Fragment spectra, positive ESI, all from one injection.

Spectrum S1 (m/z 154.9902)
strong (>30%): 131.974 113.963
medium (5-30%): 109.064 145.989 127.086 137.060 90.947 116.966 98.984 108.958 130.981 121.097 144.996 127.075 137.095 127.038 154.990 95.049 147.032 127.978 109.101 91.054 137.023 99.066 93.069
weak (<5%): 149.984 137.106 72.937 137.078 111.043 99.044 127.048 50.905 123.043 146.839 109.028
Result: Reads as inorganic or metal-containing ion. RT 58 s.

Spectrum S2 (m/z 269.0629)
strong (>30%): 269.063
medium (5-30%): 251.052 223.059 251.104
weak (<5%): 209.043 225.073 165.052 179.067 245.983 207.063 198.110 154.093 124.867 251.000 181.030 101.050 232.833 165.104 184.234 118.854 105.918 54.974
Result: Tentative composition C10H14NaO7+. RT 69 s.

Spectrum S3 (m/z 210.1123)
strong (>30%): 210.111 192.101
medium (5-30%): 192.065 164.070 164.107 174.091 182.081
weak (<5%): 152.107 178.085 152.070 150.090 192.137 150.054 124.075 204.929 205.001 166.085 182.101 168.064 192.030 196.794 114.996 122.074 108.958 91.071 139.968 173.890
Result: Likely formula C11H15NO3 ([M+H]+, ion C11H16NO3+). RT 63 s.
Peak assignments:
  124.075 C7H10NO+ (loss of C4H6O2)
  150.054 C8H8NO2+ (loss of C3H8O)
  150.090 C9H12NO+ (loss of C2H4O2)
  152.070 C8H10NO2+ (loss of C3H6O)
  152.107 C9H14NO+ (loss of C2H2O2)
  164.070 C9H10NO2+ (loss of C2H6O)
  164.107 C10H14NO+ (loss of CH2O2)
  166.085 C9H12NO2+ (loss of C2H4O)
  174.091 C11H12NO+ (loss of 2 H2O)
  178.085 C10H12NO2+ (loss of CH4O)
  182.081 C9H12NO3+ (loss of C2H4)
  192.101 C11H14NO2+ (loss of H2O)
  210.111 precursor

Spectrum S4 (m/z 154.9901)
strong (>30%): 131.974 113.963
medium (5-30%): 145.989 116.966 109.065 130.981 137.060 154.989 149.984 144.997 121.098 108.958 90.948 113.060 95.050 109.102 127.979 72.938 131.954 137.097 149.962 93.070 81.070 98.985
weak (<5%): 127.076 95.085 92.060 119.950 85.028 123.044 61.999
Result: Reads as inorganic or metal-containing ion. RT 45 s.

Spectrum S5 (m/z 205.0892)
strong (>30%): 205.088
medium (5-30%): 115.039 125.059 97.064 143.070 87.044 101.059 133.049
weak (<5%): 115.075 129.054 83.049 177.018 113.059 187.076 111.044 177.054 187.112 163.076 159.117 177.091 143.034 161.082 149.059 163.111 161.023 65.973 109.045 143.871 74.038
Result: Ranked ion formulas (unconfirmed): C9H17O3S+ 0.85. If C9H17O3S+: fragment formulas: 143.070 C7H11O3+, 129.054 C6H9O3+, 125.059 C7H9O2+, 115.075 C6H11O2+, 115.039 C5H7O3+, 113.059 C6H9O2+, 111.044 C6H7O2+, 101.059 C5H9O2+, 97.064 C6H9O+, 87.044 C4H7O2+, 83.049 C5H7O+. RT 51 s.

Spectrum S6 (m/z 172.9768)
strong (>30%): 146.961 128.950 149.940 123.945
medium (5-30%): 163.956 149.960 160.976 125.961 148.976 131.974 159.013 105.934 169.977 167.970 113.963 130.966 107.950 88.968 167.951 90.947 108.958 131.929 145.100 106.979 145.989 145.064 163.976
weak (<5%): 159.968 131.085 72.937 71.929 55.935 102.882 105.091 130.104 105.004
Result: Reads as inorganic or metal-containing ion. RT 48 s.

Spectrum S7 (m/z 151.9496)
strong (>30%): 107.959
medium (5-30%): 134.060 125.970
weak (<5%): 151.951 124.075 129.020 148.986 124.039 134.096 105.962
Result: Reads as inorganic or metal-containing ion. RT 49 s.

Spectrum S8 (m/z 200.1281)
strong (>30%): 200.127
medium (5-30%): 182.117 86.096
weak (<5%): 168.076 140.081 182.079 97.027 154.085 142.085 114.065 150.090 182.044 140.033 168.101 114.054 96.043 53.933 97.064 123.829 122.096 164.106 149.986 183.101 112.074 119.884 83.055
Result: Losses from the precursor: H2O to 182.117. Ranked ion formulas (unconfirmed): C10H18NO3+ 0.87. If right, neutral C10H17NO3, [M+H]+. If C10H18NO3+: assigned ions: 183.101 C10H15O3+, 182.117 C10H16NO2+, 168.101 C9H14NO2+, 164.106 C10H14NO+, 150.090 C9H12NO+, 142.085 C7H12NO2+, 122.096 C8H12N+, 114.054 C5H8NO2+, 97.064 C6H9O+, 97.027 C5H5O2+, 96.043 C5H6NO+, 86.096 C5H12N+. RT 56 s.

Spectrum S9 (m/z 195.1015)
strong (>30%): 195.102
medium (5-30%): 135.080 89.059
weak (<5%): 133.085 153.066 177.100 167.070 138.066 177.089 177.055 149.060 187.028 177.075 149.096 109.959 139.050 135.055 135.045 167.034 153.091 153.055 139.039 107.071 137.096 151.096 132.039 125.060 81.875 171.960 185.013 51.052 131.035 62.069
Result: Likely formula C11H14O3 ([M+H]+, ion C11H15O3+). RT 64 s.
Peak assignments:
  107.071 C4H11O3+ (loss of C7H4)
  125.060 C7H9O2+ (loss of C4H6O)
  135.045 C8H7O2+ (loss of C3H8O)
  135.080 C9H11O+ (loss of C2H4O2)
  137.096 C9H13O+ (loss of C2H2O2)
  139.039 C7H7O3+ (loss of C4H8)
  149.060 C9H9O2+ (loss of C2H6O)
  149.096 C10H13O+ (loss of CH2O2)
  153.055 C8H9O3+ (loss of C3H6)
  153.091 C9H13O2+ (loss of C2H2O)
  167.070 C9H11O3+ (loss of C2H4)
  195.102 precursor

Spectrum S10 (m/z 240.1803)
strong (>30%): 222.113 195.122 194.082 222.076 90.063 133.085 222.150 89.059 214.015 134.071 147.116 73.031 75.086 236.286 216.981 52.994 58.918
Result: The ion is C10H26NO5+. This scan alone may not settle the call. RT 41 s.

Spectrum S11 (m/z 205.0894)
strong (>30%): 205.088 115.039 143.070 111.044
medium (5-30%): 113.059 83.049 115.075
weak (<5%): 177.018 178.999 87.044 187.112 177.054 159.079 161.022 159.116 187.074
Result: Tentative composition C9H17O3S+. RT 56 s.
Peak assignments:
  83.049 C5H7O+
  87.044 C4H7O2+
  111.044 C6H7O2+ (loss of C3H10OS)
  113.059 C6H9O2+ (loss of C3H8OS)
  115.039 C5H7O3+ (loss of C4H10S)
  115.075 C6H11O2+ (loss of C3H6OS)
  143.070 C7H11O3+ (loss of C2H6S)
  205.088 precursor
Candidates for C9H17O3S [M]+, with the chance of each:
  COC(=O)CCC(=O)CC[S+](C)C (in silico) 0.14
  not listed 0.86

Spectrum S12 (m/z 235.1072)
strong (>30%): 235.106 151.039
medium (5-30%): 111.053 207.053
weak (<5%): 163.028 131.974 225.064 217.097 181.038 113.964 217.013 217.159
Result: Tentative composition C12H15N2O3+. This spectrum alone may not be enough to confirm it. RT 60 s.
Peak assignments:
  151.039 C8H7O3+ (loss of C4H8N2)
  235.106 precursor

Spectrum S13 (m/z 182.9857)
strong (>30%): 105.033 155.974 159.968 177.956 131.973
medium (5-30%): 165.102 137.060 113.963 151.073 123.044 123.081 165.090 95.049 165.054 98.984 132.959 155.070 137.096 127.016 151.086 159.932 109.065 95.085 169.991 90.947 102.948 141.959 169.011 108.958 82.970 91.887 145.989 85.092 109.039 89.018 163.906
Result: Reads as iron adduct ion (FeC5H7N2O2+). RT 67 s.

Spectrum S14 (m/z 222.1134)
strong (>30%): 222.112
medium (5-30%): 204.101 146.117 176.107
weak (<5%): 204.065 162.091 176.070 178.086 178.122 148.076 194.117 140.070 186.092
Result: Losses from the precursor: CH2O2 to 176.107. Fragments with one fitting formula: 146.117 C7H16NO2+. RT 59 s.

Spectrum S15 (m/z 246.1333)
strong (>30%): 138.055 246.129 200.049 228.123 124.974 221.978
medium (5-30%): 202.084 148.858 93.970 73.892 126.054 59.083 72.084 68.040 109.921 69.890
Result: Tentative composition C11H20NO5+. Another ion of the same compound would help confirm this. RT 67 s.

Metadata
Source given for the study: environmental samples
Instrument: LTQ Orbitrap Elite
Setting: coastal air
Latitude and longitude as deposited: 32.54 N, 117.12 W
Material: aerosol
Site: Border Field
Method: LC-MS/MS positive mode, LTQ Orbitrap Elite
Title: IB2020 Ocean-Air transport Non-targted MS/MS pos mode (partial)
